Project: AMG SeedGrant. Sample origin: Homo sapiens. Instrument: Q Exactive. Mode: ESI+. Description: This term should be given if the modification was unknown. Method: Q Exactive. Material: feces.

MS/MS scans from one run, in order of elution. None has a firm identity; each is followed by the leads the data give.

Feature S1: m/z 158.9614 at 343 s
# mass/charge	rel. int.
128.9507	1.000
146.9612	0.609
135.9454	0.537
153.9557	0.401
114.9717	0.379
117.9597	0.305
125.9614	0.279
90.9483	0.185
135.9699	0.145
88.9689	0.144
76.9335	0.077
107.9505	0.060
Likely inorganic or metal-containing ion.

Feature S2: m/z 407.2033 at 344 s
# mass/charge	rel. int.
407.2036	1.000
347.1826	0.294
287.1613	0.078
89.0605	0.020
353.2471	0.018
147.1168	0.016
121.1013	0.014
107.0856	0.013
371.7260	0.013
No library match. No formula scored well. Low-mass fragments fit 147.1168 C11H15+, 89.0605 C4H9O2+.

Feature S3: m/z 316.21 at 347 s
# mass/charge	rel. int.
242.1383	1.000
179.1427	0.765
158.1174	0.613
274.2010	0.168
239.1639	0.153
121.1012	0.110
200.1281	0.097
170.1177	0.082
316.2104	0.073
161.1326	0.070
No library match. No formula scored well. Low-mass fragments fit 170.1177 C9H16NO2+, 161.1326 C12H17+, 158.1174 C8H16NO2+, 121.1012 C9H13+.
